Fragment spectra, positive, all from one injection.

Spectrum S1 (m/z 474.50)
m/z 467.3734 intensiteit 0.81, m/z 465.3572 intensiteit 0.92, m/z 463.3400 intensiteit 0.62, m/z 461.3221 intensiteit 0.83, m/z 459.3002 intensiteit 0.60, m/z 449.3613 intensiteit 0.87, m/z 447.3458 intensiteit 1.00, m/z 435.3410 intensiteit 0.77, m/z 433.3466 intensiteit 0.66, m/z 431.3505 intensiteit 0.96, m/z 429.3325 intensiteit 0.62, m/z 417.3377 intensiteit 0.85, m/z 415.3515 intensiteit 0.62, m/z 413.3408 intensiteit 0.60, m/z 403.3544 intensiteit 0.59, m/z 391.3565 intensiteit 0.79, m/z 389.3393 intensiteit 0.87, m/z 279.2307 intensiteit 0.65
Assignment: Reads as siloxane background ion. A better scan would help confirm this. Estimated probability 0.93. Retention time: 21.0 min.

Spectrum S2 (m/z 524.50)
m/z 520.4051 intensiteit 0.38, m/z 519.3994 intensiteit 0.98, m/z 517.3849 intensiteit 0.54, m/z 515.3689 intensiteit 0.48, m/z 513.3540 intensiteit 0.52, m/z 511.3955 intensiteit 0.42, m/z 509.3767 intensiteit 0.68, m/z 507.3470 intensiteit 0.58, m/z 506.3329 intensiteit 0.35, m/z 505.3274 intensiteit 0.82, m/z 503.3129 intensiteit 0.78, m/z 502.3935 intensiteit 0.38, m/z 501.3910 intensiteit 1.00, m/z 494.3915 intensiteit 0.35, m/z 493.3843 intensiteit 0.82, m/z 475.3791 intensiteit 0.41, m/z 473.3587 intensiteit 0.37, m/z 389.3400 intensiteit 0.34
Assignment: Reads as siloxane background ion. A better scan would help confirm this. Estimated probability 0.93. Retention time: 21.0 min.

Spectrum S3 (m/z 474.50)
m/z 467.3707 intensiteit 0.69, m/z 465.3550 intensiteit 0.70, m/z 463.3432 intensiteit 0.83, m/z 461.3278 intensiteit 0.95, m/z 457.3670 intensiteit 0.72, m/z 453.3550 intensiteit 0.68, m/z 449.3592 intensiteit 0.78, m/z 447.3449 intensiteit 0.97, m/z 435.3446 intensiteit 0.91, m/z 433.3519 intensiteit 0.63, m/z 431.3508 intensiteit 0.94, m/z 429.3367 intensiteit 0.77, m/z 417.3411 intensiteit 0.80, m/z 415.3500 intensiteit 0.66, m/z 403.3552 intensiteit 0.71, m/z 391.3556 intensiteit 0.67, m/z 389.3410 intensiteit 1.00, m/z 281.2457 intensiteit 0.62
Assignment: Reads as siloxane background ion. A better scan would help confirm this. Estimated probability 0.93. Retention time: 21.0 min.

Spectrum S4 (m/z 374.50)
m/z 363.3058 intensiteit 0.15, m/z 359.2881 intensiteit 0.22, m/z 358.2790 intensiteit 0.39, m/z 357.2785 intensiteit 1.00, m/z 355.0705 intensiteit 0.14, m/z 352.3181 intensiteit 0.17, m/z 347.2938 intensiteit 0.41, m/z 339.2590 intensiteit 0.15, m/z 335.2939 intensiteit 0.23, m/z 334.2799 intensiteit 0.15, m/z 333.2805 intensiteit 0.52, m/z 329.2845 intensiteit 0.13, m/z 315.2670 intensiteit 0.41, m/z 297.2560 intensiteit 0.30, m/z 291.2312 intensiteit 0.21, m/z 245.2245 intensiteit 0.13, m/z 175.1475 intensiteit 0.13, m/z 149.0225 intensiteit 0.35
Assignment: Reads as siloxane background ion. A better scan would help confirm this. Estimated probability 0.93. Retention time: 21.1 min.

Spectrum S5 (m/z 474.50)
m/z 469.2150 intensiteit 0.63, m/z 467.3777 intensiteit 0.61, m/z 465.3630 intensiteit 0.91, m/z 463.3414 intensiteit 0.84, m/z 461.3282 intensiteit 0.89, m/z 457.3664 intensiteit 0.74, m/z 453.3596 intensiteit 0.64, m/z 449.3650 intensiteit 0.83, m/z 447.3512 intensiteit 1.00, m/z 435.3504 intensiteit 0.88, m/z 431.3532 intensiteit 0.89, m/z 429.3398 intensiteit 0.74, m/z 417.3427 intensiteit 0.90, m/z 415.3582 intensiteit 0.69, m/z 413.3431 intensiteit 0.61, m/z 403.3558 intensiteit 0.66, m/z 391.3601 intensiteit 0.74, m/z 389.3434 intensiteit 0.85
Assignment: Reads as siloxane background ion. A better scan would help confirm this. Estimated probability 0.93. Retention time: 21.1 min.

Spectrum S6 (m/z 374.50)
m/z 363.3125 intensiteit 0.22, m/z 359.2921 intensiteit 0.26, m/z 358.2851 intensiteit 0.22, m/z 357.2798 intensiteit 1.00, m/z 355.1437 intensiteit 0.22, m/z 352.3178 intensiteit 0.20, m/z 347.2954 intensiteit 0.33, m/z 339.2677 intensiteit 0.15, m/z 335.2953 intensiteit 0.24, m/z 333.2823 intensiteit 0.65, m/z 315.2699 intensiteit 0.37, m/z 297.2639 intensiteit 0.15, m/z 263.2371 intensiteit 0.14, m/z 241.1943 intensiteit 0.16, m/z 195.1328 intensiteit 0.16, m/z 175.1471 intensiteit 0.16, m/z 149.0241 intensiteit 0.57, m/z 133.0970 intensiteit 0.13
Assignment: Reads as siloxane background ion. A better scan would help confirm this. Estimated probability 0.93. Retention time: 21.1 min.

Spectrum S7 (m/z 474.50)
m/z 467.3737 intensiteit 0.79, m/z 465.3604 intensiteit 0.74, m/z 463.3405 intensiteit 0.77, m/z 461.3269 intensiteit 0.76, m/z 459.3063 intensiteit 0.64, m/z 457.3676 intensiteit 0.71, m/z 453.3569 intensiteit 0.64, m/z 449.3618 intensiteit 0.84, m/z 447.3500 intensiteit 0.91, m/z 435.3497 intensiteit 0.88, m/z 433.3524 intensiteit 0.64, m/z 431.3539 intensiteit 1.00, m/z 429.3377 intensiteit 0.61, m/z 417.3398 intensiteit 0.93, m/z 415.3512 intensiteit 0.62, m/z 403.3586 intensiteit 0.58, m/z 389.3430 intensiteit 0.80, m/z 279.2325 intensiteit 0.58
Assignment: Reads as siloxane background ion. A better scan would help confirm this. Estimated probability 0.93. Retention time: 21.1 min.

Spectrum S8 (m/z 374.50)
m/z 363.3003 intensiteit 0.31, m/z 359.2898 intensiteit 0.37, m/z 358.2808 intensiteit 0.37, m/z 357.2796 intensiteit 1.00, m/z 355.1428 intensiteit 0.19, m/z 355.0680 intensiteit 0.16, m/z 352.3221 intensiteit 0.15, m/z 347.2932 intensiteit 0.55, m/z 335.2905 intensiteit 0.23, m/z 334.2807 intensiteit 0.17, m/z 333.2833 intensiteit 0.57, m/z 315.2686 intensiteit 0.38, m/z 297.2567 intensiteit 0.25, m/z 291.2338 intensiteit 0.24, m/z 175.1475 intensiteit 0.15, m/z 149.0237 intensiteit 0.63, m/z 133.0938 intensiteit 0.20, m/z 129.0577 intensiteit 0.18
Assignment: Reads as siloxane background ion. A better scan would help confirm this. Estimated probability 0.93. Retention time: 21.1 min.

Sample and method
Organism: Homo sapiens
Mass spectrometer: TripleTOF 5600+
Study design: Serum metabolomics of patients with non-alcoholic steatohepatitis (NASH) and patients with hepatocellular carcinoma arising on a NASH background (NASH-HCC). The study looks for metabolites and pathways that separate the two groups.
Run details: method: SWATH positive mode; material: serum; clinical group: NASH with hepatocellular carcinoma
Project: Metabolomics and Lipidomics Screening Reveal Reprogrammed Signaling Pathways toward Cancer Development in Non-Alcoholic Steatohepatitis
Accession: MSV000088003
